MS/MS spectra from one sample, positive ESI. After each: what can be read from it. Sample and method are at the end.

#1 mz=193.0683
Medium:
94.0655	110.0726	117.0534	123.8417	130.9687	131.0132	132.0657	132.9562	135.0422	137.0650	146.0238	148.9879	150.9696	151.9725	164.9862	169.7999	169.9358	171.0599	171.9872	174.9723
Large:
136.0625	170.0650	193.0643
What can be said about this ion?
No confident formula. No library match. Elutes at 0.9 min.

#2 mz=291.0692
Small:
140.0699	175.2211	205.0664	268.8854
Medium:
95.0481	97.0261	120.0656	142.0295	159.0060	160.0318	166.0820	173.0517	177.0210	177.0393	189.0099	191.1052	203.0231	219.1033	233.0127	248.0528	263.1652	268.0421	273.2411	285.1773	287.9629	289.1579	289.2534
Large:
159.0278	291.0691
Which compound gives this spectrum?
Tentatively Inosine, O=c1nc[nH]c2c1ncn2C1OC(CO)C(O)C1O (C10H12N4O5, [M+Na]+). Class: Purine nucleosides. This scan alone may not settle the call. Confidence 0.69. Elutes at 1.0 min.
Peak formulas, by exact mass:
m/z 95.0481 C6H7O+
m/z 97.0261 C3H6NaO2+
m/z 120.0656 C4H10NO3+
m/z 140.0699 C7H10NO2+
m/z 159.0278 C5H4N4NaO+
m/z 291.0691 precursor
Possible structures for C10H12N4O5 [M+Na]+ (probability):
Inosine, O=c1nc[nH]c2c1ncn2C1OC(CO)C(O)C1O (0.69)
Allopurinol riboside, OCC1OC(n2ncc3c(O)ncnc32)C(O)C1O (0.04)
not listed (0.27)

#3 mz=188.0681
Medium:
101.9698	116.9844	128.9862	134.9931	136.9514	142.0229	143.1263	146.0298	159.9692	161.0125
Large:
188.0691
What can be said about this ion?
Composition C9H11NNaO2+; not identified further. Another ion of the same compound would help confirm this. Elutes at 1.0 min.

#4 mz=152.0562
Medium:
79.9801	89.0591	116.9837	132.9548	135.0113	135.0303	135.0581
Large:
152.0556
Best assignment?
Ion formula probably C5H6N5O+. Elutes at 1.0 min.

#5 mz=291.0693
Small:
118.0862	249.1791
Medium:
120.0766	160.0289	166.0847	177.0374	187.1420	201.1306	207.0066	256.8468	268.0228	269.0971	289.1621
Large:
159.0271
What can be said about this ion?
Tentatively Inosine, O=c1nc[nH]c2c1ncn2C1OC(CO)C(O)C1O (C10H12N4O5, [M+Na]+). Class: Purine nucleosides. This scan alone may not settle the call. Confidence 0.69. Elutes at 1.0 min.
Peak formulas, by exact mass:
m/z 159.0271 C5H4N4NaO+
m/z 166.0847 C7H10N4O+•
m/z 177.0374 C5H6N4NaO2+
Possible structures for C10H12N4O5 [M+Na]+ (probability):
Inosine, O=c1nc[nH]c2c1ncn2C1OC(CO)C(O)C1O (0.69)
Allopurinol riboside, OCC1OC(n2ncc3c(O)ncnc32)C(O)C1O (0.04)
not listed (0.27)

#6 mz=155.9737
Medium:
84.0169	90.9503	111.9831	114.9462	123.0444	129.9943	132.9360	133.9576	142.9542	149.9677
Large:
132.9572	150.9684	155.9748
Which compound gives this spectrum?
Likely inorganic or metal-containing ion. Confidence 0.80. Elutes at 1.0 min.

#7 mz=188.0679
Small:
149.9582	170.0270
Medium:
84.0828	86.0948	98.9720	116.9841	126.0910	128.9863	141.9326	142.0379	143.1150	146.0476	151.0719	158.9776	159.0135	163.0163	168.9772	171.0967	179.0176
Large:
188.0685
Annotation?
Composition C9H11NNaO2+; not identified further. Another ion of the same compound would help confirm this. Elutes at 1.0 min.

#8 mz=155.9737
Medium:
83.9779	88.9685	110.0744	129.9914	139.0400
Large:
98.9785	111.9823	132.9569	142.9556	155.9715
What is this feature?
Likely inorganic or metal-containing ion. Confidence 0.65. Elutes at 1.0 min.

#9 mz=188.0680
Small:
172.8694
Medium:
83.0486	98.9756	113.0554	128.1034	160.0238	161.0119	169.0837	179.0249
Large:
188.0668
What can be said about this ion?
Composition C9H11NNaO2+; not identified further. Another ion of the same compound would help confirm this. Elutes at 1.0 min.

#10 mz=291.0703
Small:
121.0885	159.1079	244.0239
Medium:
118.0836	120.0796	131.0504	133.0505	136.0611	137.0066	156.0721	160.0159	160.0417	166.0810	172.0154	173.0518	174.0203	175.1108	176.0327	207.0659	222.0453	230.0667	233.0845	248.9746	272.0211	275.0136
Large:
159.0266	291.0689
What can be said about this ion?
Tentatively Inosine, O=c1nc[nH]c2c1ncn2C1OC(CO)C(O)C1O (C10H12N4O5, [M+Na]+). Class: Purine nucleosides. This scan alone may not settle the call. Confidence 0.69. Elutes at 1.1 min.
Peak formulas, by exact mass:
m/z 120.0796 C8H10N+
m/z 133.0505 C6H5N4+
m/z 291.0689 precursor
Possible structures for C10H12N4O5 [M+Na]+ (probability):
Inosine, O=c1nc[nH]c2c1ncn2C1OC(CO)C(O)C1O (0.69)
Allopurinol riboside, OCC1OC(n2ncc3c(O)ncnc32)C(O)C1O (0.04)
not listed (0.27)

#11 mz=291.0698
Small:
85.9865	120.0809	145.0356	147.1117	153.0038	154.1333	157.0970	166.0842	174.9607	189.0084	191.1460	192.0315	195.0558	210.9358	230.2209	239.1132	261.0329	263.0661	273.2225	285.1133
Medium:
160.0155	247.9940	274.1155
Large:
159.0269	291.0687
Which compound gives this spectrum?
Tentatively Inosine, O=c1nc[nH]c2c1ncn2C1OC(CO)C(O)C1O (C10H12N4O5, [M+Na]+). Class: Purine nucleosides. This scan alone may not settle the call. Confidence 0.69. Elutes at 1.1 min.
Peak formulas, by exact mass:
m/z 159.0269 C5H4N4NaO+
m/z 291.0687 precursor
Possible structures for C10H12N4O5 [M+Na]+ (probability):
Inosine, O=c1nc[nH]c2c1ncn2C1OC(CO)C(O)C1O (0.69)
Allopurinol riboside, OCC1OC(n2ncc3c(O)ncnc32)C(O)C1O (0.04)
not listed (0.27)

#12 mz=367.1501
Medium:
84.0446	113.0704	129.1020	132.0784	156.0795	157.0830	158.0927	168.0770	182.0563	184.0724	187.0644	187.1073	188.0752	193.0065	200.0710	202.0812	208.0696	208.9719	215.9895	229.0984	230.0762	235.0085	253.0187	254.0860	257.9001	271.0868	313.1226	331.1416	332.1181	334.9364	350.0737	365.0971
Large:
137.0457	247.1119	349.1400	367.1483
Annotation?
Composition C17H23N2O7+; not identified further. This scan alone may not settle the call. Elutes at 1.1 min.

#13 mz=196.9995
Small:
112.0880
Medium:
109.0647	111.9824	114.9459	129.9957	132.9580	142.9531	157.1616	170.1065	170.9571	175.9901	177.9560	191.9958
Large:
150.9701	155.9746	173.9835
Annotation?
Likely inorganic or metal-containing ion. Confidence 0.80. Elutes at 1.1 min.

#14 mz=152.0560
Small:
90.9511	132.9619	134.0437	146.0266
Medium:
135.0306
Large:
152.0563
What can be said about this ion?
Composition C5H6N5O+; not identified further. This scan alone may not settle the call. Confidence 0.94. Elutes at 1.1 min.
Peak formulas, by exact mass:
m/z 135.0306 C5H3N4O+
m/z 152.0563 precursor

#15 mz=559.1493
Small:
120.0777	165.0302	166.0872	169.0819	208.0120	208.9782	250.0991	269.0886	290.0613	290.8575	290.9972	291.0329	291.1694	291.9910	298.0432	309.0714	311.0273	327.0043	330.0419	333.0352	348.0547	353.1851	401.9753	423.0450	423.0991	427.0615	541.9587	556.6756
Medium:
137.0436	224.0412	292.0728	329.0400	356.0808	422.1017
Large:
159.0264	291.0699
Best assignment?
Composition C20H24N8NaO10+; not identified further. This scan alone may not settle the call. Confidence 0.94. Elutes at 1.2 min.
Peak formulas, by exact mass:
m/z 224.0412 C7H6N5O4+
m/z 356.0808 C10H15N5NaO8+
m/z 422.1017 C13H17N7NaO8+

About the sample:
Source: Mus musculus
Acquired on: maXis
Health: autism spectrum disorder model
Project: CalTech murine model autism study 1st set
